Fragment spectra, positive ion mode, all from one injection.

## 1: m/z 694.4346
- LARGE: 385.2928 [C22H41O5+],189.1474 [C10H21O3+],293.1213 [C12H21O8+],171.1372 [C10H19O2+],153.1268 [C10H17O+],197.1525 [C12H21O2+],137.1319 [C10H17+]
- SMALL: 386.2942,147.0648 [C6H11O4+],275.1125 [C12H19O7+],179.1424 [C12H19O+],161.1310 [C12H17+],135.1150,129.0546 [C6H9O3+],239.0923 [C12H15O5+],190.1495,294.1237,257.1013 [C12H17O6+],153.0552 [C8H9O3+],111.0437 [C6H7O2+],215.1643 [C12H23O3+],154.1298
ID: [M+NH4]+ of C34H60O13; a weak lead is CCCCCCC=CCC(CC(=O)O)OC(=O)CC(CCCCCCC)OC1OC(C)C(O)C(O)C1OC1OC(C)C(O)C(O)C1O or something close to it. Class: Fatty Acyls. Observed at 8.5 min.
Ranked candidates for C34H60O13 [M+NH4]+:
- CCCCCCC=CCC(CC(=O)O)OC(=O)CC(CCCCCCC)OC1OC(C)C(O)C(O)C1OC1OC(C)C(O)C(O)C1O, p=0.40
- CCCCCC=CCCC(CC(=O)OC(CCCCCCC)CC(=O)O)OC1OC(C)C(O)C(O)C1OC1OC(C)C(O)C(O)C1O, p=0.14
- none of these, p=0.46

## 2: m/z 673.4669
- LARGE: 348.2287,349.2310
- SMALL: 346.2124 [C22H29NNaO+],673.4632 [C44H62N2NaO2+ (precursor)],350.2376,347.2143
ID: Likely formula C22H31NO ([2M+Na]+, ion C44H62N2NaO2+). Class: Quinolines and derivatives. This ion alone may not settle the call. Observed at 8.4 min.

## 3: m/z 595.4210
- LARGE: 300.2333 [C20H30NO+],298.2170 [C20H28NO+]
- SMALL: 299.2192,301.2350
ID: Tentative composition C40H55N2O2+. This ion alone may not settle the call. Observed at 8.1 min.

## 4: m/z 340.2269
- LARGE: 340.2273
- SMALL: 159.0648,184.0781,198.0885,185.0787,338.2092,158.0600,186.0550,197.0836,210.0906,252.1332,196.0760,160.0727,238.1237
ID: Likely formula C22H29NO2 ([M+H]+, ion C22H30NO2+). Observed at 8.2 min.

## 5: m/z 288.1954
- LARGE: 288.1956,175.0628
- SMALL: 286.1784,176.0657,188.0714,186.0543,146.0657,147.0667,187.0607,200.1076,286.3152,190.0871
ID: Composition C18H26NO2+; not identified further. Observed at 9.3 min.

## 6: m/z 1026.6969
- LARGE: 171.1388 [C10H19O2+],359.2806 [C20H39O5+],522.3643,153.1282 [C10H17O+],527.3209,189.1486 [C10H21O3+],523.3659
- SMALL: 360.2846,505.3365,341.2715,172.1422,147.0656 [C6H11O4+],135.1176 [C10H15+],154.1311,524.3708,528.3210,506.3419,129.0565,357.1927 [C18H29O7+],190.1510
ID: Tentative composition C52H100NO18+. This ion alone may not settle the call. Observed at 8.6 min.

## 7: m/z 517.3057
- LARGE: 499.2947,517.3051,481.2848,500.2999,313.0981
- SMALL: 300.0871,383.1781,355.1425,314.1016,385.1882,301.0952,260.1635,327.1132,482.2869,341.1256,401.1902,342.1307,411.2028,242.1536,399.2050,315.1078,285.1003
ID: Mass differences fit H2O to 499.2947, 2 H2O to 481.2848. Observed at 8.8 min.

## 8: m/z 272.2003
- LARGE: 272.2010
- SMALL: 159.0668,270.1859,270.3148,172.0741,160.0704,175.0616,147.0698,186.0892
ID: Reads as calcium adduct ion (CaC14H32O2+). Observed at 9.2 min.

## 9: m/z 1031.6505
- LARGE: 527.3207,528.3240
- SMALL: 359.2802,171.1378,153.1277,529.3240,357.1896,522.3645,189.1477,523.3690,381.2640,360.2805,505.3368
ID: Tentative composition C52H96NaO18+. Some main peaks are unassigned, so the spectrum may be mixed. Observed at 8.6 min.

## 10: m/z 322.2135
- LARGE: 322.2131 [C20H29NNaO+ (precursor)]
- SMALL: 159.0665,172.0759 [C11H10NO+ (C9H19Na lost)],320.1946,198.0928,173.0801,199.0959,185.0800,184.0748,212.1049,210.0928,160.0700,224.1085,186.0884 [C10H13NNaO+ (C10H16 lost)],226.1225
ID: [M+Na]+ of C20H29NO; a weak lead is 2-Undecyl-4(1H)-quinolinone, CCCCCCCCCCCc1cc(=O)c2ccccc2[nH]1 or something close to it. Observed at 8.1 min.
Ranked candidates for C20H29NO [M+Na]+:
- 2-Undecyl-4(1H)-quinolinone, CCCCCCCCCCCc1cc(=O)c2ccccc2[nH]1, p=0.60
- none of these, p=0.40

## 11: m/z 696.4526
- LARGE: 387.3103 [C22H43O5+],293.1226 [C12H21O8+],153.1271 [C10H17O+],388.3130
- SMALL: 171.1377 [C10H19O2+],181.1577 [C12H21O+],189.1487 [C10H21O3+],199.1698 [C12H23O2+],129.0545 [C6H9O3+],147.0658 [C6H11O4+],369.2991 [C22H41O4+],217.1808 [C12H25O3+],163.1481 [C12H19+],153.0544 [C8H9O3+],275.1128 [C12H19O7+],239.0912 [C12H15O5+],135.1168 [C10H15+],171.0671 [C8H11O4+],389.3142,370.2966 [C21H40NO4+],111.0457 [C6H7O2+],294.1280
ID: [M+NH4]+ of C34H62O13; a weak lead is CCCCCCCCCC(CC(=O)OC(CCCCCCC)CC(=O)O)OC1OC(C)C(O)C(O)C1OC1OC(C)C(O)C(O)C1O or something close to it. Class: Fatty Acyls. Observed at 8.8 min.
Ranked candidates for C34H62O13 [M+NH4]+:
- CCCCCCCCCC(CC(=O)OC(CCCCCCC)CC(=O)O)OC1OC(C)C(O)C(O)C1OC1OC(C)C(O)C(O)C1O, p=0.06
- CCCCCCCCCC(CC(=O)O)OC(=O)CC(CCCCCCC)OC1OC(C)C(O)C(O)C1OC1OC(C)C(O)C(O)C1O, p=0.06
- none of these, p=0.88

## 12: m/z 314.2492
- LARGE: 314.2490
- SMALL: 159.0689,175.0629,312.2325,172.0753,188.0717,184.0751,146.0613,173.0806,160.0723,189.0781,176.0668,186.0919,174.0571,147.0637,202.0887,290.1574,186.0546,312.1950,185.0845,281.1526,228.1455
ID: Tentative composition C21H32NO+. Observed at 8.6 min.

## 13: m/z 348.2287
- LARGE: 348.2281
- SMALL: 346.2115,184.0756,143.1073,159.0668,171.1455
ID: Composition C22H31NNaO+; not identified further. This ion alone may not settle the call. Observed at 8.4 min.

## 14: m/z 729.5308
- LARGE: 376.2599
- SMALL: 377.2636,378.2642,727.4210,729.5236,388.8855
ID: Likely formula C24H35NO ([2M+Na]+, ion C48H70N2NaO2+). Class: Quinolines and derivatives. This ion alone may not settle the call. Observed at 9.3 min.

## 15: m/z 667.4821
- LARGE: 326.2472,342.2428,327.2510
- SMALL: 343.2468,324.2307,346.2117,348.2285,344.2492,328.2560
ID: Ranked ion formulas (unconfirmed): C38H67O9+ (score 0.10, explains 94%). Observed at 8.4 min.

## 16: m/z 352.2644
- LARGE: 352.2646 [C24H34NO+ (precursor)],172.0768 [C11H10NO+ (C13H24 lost)]
- SMALL: 159.0692,173.0810,186.0910 [C12H12NO+ (C12H22 lost)],254.1542 [C17H20NO+ (C7H14 lost)],198.0918 [C13H12NO+ (C11H22 lost)],160.0740,200.1043,350.2487,242.1553 [C16H20NO+ (C8H14 lost)],256.1693 [C17H22NO+ (C7H12 lost)],184.0744 [C12H10NO+ (C12H24 lost)],214.1257,282.1838 [C19H24NO+ (C5H10 lost)],228.1373 [C15H18NO+ (C9H16 lost)],212.1066 [C14H14NO+ (C10H20 lost)],268.1705 [C18H22NO+ (C6H12 lost)],270.1850,296.1978
ID: [M+H]+ of C24H33NO; a weak lead is 2-pentadeca-6,9-dienyl-1H-quinolin-4-one, CCCCCC=CCC=CCCCCCc1cc(=O)c2ccccc2[nH]1 or something close to it. Class: Quinolines and derivatives. Observed at 8.7 min.
Ranked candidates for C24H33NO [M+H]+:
- 2-pentadeca-6,9-dienyl-1H-quinolin-4-one, CCCCCC=CCC=CCCCCCc1cc(=O)c2ccccc2[nH]1, p=0.58
- none of these, p=0.42

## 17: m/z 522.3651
- LARGE: 171.1385 [C10H19O2+],359.2795 [C20H39O5+ (C6H13NO4 lost)],153.1281 [C10H17O+],189.1494 [C10H21O3+],135.1172 [C10H15+]
- SMALL: 341.2691 [C20H37O4+ (C6H15NO5 lost)],360.2835,172.1420,154.1312,342.2731,190.1520,164.0911 [C6H14NO4+],147.0662 [C6H11O4+],361.2878,136.1212,129.0554,107.0862,97.0654,111.1165
ID: Likely formula C26H48O9 ([M+NH4]+, ion C26H52NO9+). Class: Fatty Acyls. Observed at 8.6 min.
Ranked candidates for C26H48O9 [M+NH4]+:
- Rha-C10-C10, CCCCCCCC(CC(=O)O)OC(=O)CC(CCCCCCC)OC1OC(C)C(O)C(O)C1O, p=0.30
- none of these, p=0.70

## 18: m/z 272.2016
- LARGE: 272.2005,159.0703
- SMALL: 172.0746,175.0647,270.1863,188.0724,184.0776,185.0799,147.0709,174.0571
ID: Composition C18H26NO+; not identified further. A better scan would help confirm this. Observed at 8.2 min.

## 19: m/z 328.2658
- LARGE: 328.2655 [C22H34NO+ (precursor)]
- SMALL: 159.0683,172.0756 [C11H10NO+ (C11H24 lost)],326.2469,173.0817,160.0726,186.0908 [C12H12NO+ (C10H22 lost)],184.0741,185.0827,228.1368 [C15H18NO+ (C7H16 lost)],214.1212
ID: [M+H]+ of C22H33NO; a weak lead is 2-Tridecyl-1H-quinolin-4-one, CCCCCCCCCCCCCc1cc(=O)c2ccccc2[nH]1 or something close to it. Class: Quinolines and derivatives. Observed at 9.1 min.
Ranked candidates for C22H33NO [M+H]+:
- 2-Tridecyl-1H-quinolin-4-one, CCCCCCCCCCCCCc1cc(=O)c2ccccc2[nH]1, p=0.64
- none of these, p=0.36

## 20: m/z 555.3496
- LARGE: 555.3492 [C28H52NaO9+ (precursor)]
- SMALL: 211.1289 [C10H20NaO3+],409.2938 [C22H42NaO5+ (C6H10O4 lost)],239.1589,385.2199,357.1888,169.0465 [C6H10NaO4+],187.0575 [C6H12NaO5+],410.2992,371.3007,389.3136,171.1382 [C10H19O2+],153.1263,190.1539,199.1711 [C12H23O2+],181.1627,212.1302,313.0972,358.1860,537.3482
ID: [M+Na]+ of C28H52O9; a weak lead is CCCCCCCCCCCC(CC(=O)OC(CCCCC)CC(=O)O)OC1OC(C)C(O)C(O)C1O or something close to it. Class: Fatty Acyls. This ion alone may not settle the call. Observed at 9.4 min.

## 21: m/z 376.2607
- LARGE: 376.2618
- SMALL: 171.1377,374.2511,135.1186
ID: Composition C24H35NNaO+; not identified further. This ion alone may not settle the call. Observed at 9.3 min.

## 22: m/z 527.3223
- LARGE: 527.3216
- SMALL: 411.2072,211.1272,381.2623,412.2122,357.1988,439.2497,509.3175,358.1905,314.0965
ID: Composition C26H48NaO9+; not identified further. This ion alone may not settle the call. Observed at 8.6 min.

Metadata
Organisms in the study include: Pseudomonas, Stenotrophomonas, Achromobacter
MS platform: maXis
Material: bacterial culture
Health: cystic fibrosis lung isolate
Project: MicrobialIsolates CFlungs
